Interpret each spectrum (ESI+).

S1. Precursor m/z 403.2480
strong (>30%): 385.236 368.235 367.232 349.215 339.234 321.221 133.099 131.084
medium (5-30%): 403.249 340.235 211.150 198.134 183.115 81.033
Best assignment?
Composition C24H35O5+; not identified further. RT = 177 s

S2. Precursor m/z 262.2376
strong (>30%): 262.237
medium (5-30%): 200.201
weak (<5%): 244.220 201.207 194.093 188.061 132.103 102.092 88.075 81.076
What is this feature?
[M+H]+ of C14H31NO3; best candidate, uncertain: 2-[2-(2-hydroxyethoxy)ethyl-octylamino]ethanol, CCCCCCCCN(CCO)CCOCCO. Class: Organonitrogen compounds. RT = 149 s.
Possible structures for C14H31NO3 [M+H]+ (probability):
  2-[2-(2-hydroxyethoxy)ethyl-octylamino]ethanol, CCCCCCCCN(CCO)CCOCCO: 0.58
  something else: 0.42
Fragment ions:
  m/z 262.237 precursor
  m/z 200.201 C12H26NO+
  m/z 102.092 C5H12NO+
  m/z 88.075 C4H10NO+

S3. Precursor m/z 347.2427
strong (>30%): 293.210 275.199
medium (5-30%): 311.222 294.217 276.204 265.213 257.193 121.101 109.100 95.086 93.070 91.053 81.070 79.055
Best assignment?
Likely formula C18H34O6 ([M+H]+, ion C18H35O6+). Class: Fatty Acyls. RT = 173 s.
Possible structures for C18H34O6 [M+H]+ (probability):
  Phloionic acid, O=C(O)CCCCCCCC(O)C(O)CCCCCCCC(=O)O: 0.30
  something else: 0.70
Fragment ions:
  m/z 311.222 C18H31O4+
  m/z 293.210 C18H29O3+
  m/z 275.199 C18H27O2+
  m/z 121.101 C9H13+
  m/z 95.086 C7H11+
  m/z 93.070 C7H9+
  m/z 91.053 C7H7+
  m/z 81.070 C6H9+

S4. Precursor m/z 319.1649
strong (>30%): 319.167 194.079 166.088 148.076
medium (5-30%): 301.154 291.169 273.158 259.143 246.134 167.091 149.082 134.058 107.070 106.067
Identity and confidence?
Composition C17H23N2O4+; not identified further. A better scan would help confirm this. RT = 148 s

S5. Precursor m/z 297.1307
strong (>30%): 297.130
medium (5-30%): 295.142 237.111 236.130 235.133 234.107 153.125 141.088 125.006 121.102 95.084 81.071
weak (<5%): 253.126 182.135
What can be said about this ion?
Ion formula probably C13H22NaO6+. RT = 172 s

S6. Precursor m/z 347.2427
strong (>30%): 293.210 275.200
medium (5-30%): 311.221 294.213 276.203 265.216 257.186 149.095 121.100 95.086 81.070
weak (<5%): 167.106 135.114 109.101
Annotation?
Likely formula C18H34O6 ([M+H]+, ion C18H35O6+). Class: Fatty Acyls. RT = 173 s.
Possible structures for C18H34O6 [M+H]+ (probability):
  Phloionic acid, O=C(O)CCCCCCCC(O)C(O)CCCCCCCC(=O)O: 0.30
  something else: 0.70
Fragment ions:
  m/z 311.221 C18H31O4+
  m/z 293.210 C18H29O3+
  m/z 275.200 C18H27O2+
  m/z 265.216 C17H29O2+
  m/z 167.106 C10H15O2+
  m/z 149.095 C10H13O+
  m/z 121.100 C9H13+
  m/z 109.101 C8H13+
  m/z 95.086 C7H11+
  m/z 81.070 C6H9+

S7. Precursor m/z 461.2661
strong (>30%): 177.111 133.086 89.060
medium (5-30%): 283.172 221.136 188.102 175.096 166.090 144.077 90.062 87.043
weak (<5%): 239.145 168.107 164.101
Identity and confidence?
By mass alone: 89.060 C4H9O2+, 87.043 C4H7O2+. Commonly read as 89.060 (polyethylene glycol unit), though other structures fit. No formula scored well. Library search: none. RT = 147 s

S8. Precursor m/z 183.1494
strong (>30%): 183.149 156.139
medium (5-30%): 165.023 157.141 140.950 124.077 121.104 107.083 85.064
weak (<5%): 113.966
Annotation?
Composition C10H19N2O+; not identified further. A better scan would help confirm this. RT = 181 s

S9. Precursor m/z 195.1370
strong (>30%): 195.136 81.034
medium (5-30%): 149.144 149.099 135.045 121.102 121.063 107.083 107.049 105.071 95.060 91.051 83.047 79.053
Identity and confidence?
By mass alone: 121.102 C9H13+, 107.049 C7H7O+, 81.034 C5H5O+, 79.053 C6H7+. No formula scored well. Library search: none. RT = 177 s

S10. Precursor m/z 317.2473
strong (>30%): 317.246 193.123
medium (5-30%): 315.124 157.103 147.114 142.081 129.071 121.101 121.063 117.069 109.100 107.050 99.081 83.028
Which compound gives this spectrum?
Composition C21H33O2+; not identified further. RT = 170 s

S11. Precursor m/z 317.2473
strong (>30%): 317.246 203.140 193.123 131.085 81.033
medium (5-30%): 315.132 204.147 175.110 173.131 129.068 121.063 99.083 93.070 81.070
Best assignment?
Composition C21H33O2+; not identified further. RT = 169 s

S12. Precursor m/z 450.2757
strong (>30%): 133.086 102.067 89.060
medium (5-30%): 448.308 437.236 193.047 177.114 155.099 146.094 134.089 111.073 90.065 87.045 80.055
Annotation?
By mass alone: 133.086 C6H13O3+, 89.060 C4H9O2+, 87.045 C4H7O2+. Commonly read as 133.086 (polyethylene glycol unit), 89.060 (polyethylene glycol unit), though other structures fit. No formula scored well. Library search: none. RT = 148 s

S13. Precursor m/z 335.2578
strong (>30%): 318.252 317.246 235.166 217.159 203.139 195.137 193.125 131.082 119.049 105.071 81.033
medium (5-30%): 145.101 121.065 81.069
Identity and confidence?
Composition C21H35O3+; not identified further. RT = 168 s

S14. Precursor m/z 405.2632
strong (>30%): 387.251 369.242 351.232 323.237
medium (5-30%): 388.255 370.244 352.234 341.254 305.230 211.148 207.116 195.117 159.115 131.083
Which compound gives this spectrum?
Likely formula C24H36O5 ([M+H]+, ion C24H37O5+). Class: Steroids and steroid derivatives. RT = 174 s.
Possible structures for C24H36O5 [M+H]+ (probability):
  7beta-hydroxy-3,12-dioxo-5beta-cholan-24-oate, CC(CCC(=O)O)C1CCC2C3C(O)CC4CC(=O)CCC4(C)C3CC(=O)C12C: 0.19
  3alpha-Hydroxy-1,7-dioxo-5beta-cholan-24-oic Acid, CC(CCC(=O)O)C1CCC2C3C(=O)CC4CC(O)CC(=O)C4(C)C3CCC12C: 0.05
  6,7-diketolithocholic acid, CC(CCC(=O)O)C1CCC2C3C(=O)C(=O)C4CC(O)CCC4(C)C3CCC12C: 0.05
  2beta,3beta-Dihydroxy-6-oxo-5alpha-chol-7-en-24-oic acid, CC(CCC(=O)O)C1CCC2C3=CC(=O)C4CC(O)C(O)CC4(C)C3CCC21C: 0.03
  something else: 0.68
Fragment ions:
  m/z 387.251 C24H35O4+
  m/z 369.242 C24H33O3+
  m/z 351.232 C24H31O2+
  m/z 323.237 C23H31O+
  m/z 211.148 C16H19+
  m/z 207.116 C16H15+
  m/z 195.117 C15H15+

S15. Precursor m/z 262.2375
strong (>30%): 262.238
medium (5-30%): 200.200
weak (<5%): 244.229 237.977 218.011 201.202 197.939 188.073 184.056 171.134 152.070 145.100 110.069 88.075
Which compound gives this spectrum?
Likely formula C14H31NO3 ([M+H]+, ion C14H32NO3+). RT = 149 s.
Fragment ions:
  m/z 262.238 precursor
  m/z 200.200 C12H26NO+
  m/z 88.075 C4H10NO+

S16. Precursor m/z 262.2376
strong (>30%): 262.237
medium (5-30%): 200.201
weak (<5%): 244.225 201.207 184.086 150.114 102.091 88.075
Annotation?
[M+H]+ of C14H31NO3; best candidate, uncertain: 2-[2-(2-hydroxyethoxy)ethyl-octylamino]ethanol, CCCCCCCCN(CCO)CCOCCO. Class: Organonitrogen compounds. RT = 150 s.
Possible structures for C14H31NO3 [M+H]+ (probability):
  2-[2-(2-hydroxyethoxy)ethyl-octylamino]ethanol, CCCCCCCCN(CCO)CCOCCO: 0.57
  something else: 0.43
Fragment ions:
  m/z 262.237 precursor
  m/z 244.225 C14H30NO2+
  m/z 200.201 C12H26NO+
  m/z 102.091 C5H12NO+
  m/z 88.075 C4H10NO+

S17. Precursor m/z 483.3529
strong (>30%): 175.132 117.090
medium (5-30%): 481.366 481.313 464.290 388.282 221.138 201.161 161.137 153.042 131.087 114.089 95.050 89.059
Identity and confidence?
[M+H]+ of C24H50O9; best candidate, uncertain: PPG (8), CC(O)COC(C)COC(C)COC(C)COC(C)COC(C)COC(C)COC(C)CO. RT = 172 s

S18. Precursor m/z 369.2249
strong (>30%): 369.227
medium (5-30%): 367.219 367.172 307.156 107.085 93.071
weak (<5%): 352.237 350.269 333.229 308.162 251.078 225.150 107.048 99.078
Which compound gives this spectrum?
By mass alone: 107.085 C8H11+. No formula scored well. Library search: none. RT = 173 s

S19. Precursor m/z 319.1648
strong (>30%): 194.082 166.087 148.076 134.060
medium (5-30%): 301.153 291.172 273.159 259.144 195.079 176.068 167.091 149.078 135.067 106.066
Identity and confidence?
Composition C17H23N2O4+; not identified further. A better scan would help confirm this. RT = 149 s

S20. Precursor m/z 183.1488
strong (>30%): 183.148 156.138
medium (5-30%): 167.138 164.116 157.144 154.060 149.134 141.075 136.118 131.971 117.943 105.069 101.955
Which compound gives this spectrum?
Ion formula probably C10H19N2O+. RT = 178 s.
Fragment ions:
  m/z 183.148 precursor
  m/z 156.138 C9H18NO+
  m/z 105.069 C8H9+

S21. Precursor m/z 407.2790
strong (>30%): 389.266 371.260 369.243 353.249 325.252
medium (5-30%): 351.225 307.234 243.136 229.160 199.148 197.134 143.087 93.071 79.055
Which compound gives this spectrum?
Likely formula C24H38O5 ([M+H]+, ion C24H39O5+). RT = 181 s

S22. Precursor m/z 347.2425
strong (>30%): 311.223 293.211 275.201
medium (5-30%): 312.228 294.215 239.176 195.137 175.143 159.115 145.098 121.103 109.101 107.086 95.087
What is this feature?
Likely formula C18H34O6 ([M+H]+, ion C18H35O6+). Class: Fatty Acyls. RT = 175 s.
Possible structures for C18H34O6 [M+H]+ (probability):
  Phloionic acid, O=C(O)CCCCCCCC(O)C(O)CCCCCCCC(=O)O: 0.38
  CCCCCC(O)C(O)C1OC1C(O)CCCCCCCC(=O)O: 0.05
  something else: 0.57
Fragment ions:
  m/z 293.211 C18H29O3+
  m/z 275.201 C18H27O2+
  m/z 109.101 C8H13+
  m/z 107.086 C8H11+

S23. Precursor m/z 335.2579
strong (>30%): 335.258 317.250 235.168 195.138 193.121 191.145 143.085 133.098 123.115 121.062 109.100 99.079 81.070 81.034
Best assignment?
Composition C21H35O3+; not identified further. RT = 178 s

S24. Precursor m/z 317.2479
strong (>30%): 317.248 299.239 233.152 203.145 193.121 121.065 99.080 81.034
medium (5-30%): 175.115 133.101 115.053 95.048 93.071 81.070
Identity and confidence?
Ion formula probably C21H33O2+. RT = 168 s

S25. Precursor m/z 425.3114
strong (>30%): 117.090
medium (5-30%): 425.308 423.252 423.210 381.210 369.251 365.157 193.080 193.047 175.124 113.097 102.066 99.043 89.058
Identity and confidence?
[M+H]+ of C21H44O8; best candidate, uncertain: PPG (7), CC(O)COC(C)COC(C)COC(C)COC(C)COC(C)COC(C)CO. RT = 162 s.
Possible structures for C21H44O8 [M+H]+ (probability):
  PPG (7), CC(O)COC(C)COC(C)COC(C)COC(C)COC(C)COC(C)CO: 0.60
  CC(O)COCC(C)OCC(C)OCC(C)OCC(C)OCC(C)OCC(C)O: 0.05
  something else: 0.35
Fragment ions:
  m/z 425.308 precursor
  m/z 117.090 C6H13O2+
  m/z 99.043 C5H7O2+

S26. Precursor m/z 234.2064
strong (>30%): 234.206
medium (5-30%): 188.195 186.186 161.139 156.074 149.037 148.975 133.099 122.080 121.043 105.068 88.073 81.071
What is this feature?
Composition C12H28NO3+; not identified further. A better scan would help confirm this. RT = 159 s

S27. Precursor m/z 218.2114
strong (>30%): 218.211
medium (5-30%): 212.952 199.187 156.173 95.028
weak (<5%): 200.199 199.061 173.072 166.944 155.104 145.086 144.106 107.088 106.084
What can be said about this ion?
Ion formula probably C12H28NO2+. A better scan would help confirm this. RT = 151 s

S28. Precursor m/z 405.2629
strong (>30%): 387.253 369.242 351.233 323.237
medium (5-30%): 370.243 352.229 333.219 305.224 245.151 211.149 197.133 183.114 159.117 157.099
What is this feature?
Likely formula C24H36O5 ([M+H]+, ion C24H37O5+). Class: Steroids and steroid derivatives. RT = 174 s.
Possible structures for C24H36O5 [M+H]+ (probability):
  7beta-hydroxy-3,12-dioxo-5beta-cholan-24-oate, CC(CCC(=O)O)C1CCC2C3C(O)CC4CC(=O)CCC4(C)C3CC(=O)C12C: 0.19
  3alpha-Hydroxy-1,7-dioxo-5beta-cholan-24-oic Acid, CC(CCC(=O)O)C1CCC2C3C(=O)CC4CC(O)CC(=O)C4(C)C3CCC12C: 0.05
  6,7-diketolithocholic acid, CC(CCC(=O)O)C1CCC2C3C(=O)C(=O)C4CC(O)CCC4(C)C3CCC12C: 0.05
  2beta,3beta-Dihydroxy-6-oxo-5alpha-chol-7-en-24-oic acid, CC(CCC(=O)O)C1CCC2C3=CC(=O)C4CC(O)C(O)CC4(C)C3CCC21C: 0.03
  something else: 0.68
Fragment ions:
  m/z 387.253 C24H35O4+
  m/z 369.242 C24H33O3+
  m/z 323.237 C23H31O+
  m/z 305.224 C23H29+
  m/z 211.149 C16H19+
  m/z 197.133 C15H17+
  m/z 159.117 C12H15+

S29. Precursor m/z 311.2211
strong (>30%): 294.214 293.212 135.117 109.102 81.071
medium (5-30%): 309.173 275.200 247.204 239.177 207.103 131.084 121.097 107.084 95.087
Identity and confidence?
Likely formula C18H30O4 ([M+H]+, ion C18H31O4+). Some main peaks are unassigned, so the spectrum may be mixed. RT = 174 s

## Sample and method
Species: Homo sapiens
Acquired on: maXis
Study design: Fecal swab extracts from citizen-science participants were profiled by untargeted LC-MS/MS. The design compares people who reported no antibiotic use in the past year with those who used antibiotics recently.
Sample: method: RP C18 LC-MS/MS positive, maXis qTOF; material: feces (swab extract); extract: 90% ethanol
Project: AMG 500 antibiotics 09222016
Repository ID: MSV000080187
